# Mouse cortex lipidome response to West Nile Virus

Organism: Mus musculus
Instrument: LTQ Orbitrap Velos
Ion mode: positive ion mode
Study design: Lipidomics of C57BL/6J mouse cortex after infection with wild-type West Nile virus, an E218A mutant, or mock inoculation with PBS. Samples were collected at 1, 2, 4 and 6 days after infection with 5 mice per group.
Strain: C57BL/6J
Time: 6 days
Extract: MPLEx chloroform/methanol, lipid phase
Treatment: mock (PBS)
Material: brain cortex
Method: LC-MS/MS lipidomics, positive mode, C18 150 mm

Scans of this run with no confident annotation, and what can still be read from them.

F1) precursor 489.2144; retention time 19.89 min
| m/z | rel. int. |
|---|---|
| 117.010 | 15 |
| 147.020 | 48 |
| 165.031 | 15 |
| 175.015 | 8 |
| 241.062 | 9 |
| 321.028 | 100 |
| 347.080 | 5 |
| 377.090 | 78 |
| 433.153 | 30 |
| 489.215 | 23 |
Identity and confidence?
Losses from the precursor: C4H8 to 433.153. Tentative formulas, best first: C23H39O7P2+ 0.38; C28H35NaO4P+ 0.10. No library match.

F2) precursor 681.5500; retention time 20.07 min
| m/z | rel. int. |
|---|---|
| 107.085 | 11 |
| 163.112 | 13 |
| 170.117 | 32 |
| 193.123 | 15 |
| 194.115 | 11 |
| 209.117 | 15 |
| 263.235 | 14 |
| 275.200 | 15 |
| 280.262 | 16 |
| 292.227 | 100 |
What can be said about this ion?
Low-mass fragments fit 170.117 C9H16NO2+, 163.112 C11H15O+, 107.085 C8H11+. No confident formula. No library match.

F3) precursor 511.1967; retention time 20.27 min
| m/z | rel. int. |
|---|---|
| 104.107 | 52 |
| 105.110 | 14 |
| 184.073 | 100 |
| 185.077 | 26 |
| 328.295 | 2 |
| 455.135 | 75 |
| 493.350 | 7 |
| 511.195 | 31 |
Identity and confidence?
Losses from the precursor: C4H8 to 455.135. Low-mass fragments fit 104.107 C5H14NO+. Possible markers: 104.107 (choline). No confident formula. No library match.

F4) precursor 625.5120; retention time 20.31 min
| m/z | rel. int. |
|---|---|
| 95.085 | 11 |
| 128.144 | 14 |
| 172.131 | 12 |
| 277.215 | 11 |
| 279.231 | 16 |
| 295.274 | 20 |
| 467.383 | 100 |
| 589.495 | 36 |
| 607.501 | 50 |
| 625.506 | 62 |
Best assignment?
Losses from the precursor: 2 H2O to 589.495. Low-mass fragments fit 128.144 C8H18N+, 95.085 C7H11+. No confident formula. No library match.

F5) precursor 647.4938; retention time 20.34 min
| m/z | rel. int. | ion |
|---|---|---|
| 280.167 | 46 |  |
| 318.212 | 67 |  |
| 333.201 | 10 | C15H29N2O6+ |
| 334.197 | 9 |  |
| 350.195 | 100 | C19H28NO5+ |
| 352.295 | 18 |  |
| 366.226 | 11 | C20H32NO5+ |
| 422.269 | 11 |  |
| 479.438 | 11 |  |
| 493.426 | 13 | C31H57O4+ |
What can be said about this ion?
Likely formula C36H68N2O6 ([M+Na]+, ion C36H68N2NaO6+). A better scan would help confirm this. (p = 0.71)

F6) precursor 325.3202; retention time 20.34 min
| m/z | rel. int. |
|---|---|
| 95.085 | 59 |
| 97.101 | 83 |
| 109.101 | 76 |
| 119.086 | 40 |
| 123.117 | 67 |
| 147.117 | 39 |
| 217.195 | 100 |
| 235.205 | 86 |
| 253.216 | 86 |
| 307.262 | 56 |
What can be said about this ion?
Low-mass fragments fit 123.117 C9H15+, 109.101 C8H13+, 97.101 C7H13+, 95.085 C7H11+. No confident formula. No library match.

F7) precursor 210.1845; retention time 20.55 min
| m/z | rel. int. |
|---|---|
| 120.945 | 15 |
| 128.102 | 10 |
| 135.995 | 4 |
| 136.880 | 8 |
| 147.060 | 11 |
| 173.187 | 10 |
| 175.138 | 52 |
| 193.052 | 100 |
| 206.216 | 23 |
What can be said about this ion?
Ion formula C13H24NO+; adduct and structure open. A better scan would help confirm this. Some main peaks are unassigned, so the spectrum may be mixed.

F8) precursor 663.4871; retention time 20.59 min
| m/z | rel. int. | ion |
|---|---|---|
| 194.115 | 100 | C9H17NNaO2+ |
| 206.115 | 17 | C10H17NNaO2+ |
| 220.130 | 37 | C11H19NNaO2+ |
| 296.146 | 37 | C13H23NNaO5+ |
| 318.240 | 20 | C18H33NNaO2+ |
| 350.229 | 11 | C18H33NNaO4+ |
| 517.397 | 9 | C29H54N2NaO4+ |
| 518.399 | 12 |  |
| 616.509 | 10 |  |
| 663.492 | 12 | C36H68N2NaO7+ (precursor) |
What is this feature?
Tentative composition C36H68N2NaO7+. (p = 0.55)

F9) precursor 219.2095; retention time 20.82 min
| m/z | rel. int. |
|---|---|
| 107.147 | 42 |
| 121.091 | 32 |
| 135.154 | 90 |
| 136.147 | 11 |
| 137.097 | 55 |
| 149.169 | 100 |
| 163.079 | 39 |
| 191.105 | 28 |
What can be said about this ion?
Ion formula C16H27+; adduct and structure open. A better scan would help confirm this. Some main peaks are unassigned, so the spectrum may be mixed.

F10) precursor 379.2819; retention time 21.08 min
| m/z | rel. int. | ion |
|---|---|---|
| 121.101 | 33 | C9H13+ |
| 133.101 | 25 | C10H13+ |
| 175.148 | 27 | C13H19+ |
| 189.163 | 30 | C14H21+ |
| 203.179 | 46 | C15H23+ |
| 259.241 | 23 | C19H31+ |
| 269.226 | 55 | C20H29+ |
| 287.237 | 100 | C20H31O+ (loss of C3H8O3) |
| 305.247 | 27 | C20H33O2+ (loss of C3H6O2) |
| 379.285 | 23 | C23H39O4+ (precursor) |
Best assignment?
Likely formula C23H38O4 ([M+H]+, ion C23H39O4+). Likely class: Glycerolipids. (p = 1.00)

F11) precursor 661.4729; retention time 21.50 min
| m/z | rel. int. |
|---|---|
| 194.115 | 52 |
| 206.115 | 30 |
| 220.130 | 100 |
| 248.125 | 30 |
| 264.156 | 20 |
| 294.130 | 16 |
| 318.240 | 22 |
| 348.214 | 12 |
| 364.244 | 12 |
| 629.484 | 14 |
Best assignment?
Tentative formulas, best first: C36H66N2NaO7+ 0.55. If right, neutral C36H66N2O7, [M+Na]+. If C36H66N2NaO7+: main product ions: 364.244 C19H35NNaO4+, 348.214 C18H31NNaO4+, 318.240 C18H33NNaO2+, 294.130 C13H21NNaO5+, 264.156 C13H23NNaO3+, 248.125 C12H19NNaO3+, 220.130 C11H19NNaO2+, 206.115 C10H17NNaO2+, 194.115 C9H17NNaO2+. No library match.

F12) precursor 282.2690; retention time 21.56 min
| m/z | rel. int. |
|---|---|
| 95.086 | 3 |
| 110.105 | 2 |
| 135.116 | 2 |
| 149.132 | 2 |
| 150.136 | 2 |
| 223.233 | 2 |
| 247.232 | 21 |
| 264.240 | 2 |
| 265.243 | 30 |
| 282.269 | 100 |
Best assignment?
Ion formula C18H34NO+; adduct and structure open. What was isolated is the M+2 isotope of that ion.

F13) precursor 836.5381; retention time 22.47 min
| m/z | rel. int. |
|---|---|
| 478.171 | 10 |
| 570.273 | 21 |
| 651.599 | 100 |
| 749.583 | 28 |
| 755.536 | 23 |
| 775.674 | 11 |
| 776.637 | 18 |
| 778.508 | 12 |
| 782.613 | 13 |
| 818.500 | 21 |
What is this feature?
Ion formula C46H79NO10P+; adduct and structure open. A better scan would help confirm this.

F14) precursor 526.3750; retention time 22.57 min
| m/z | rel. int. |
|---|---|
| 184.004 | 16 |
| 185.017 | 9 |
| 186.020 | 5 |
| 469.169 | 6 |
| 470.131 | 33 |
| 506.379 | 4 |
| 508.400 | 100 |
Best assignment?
Tentative composition C26H55NO7P+. What was isolated is the M+2 isotope of that ion.

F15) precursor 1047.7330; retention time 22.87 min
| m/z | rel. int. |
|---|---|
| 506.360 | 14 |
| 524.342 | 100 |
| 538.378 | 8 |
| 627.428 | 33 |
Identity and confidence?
Ion formula C52H109N2O14P2+; adduct and structure open. A better scan would help confirm this. Some main peaks are unassigned, so the spectrum may be mixed.
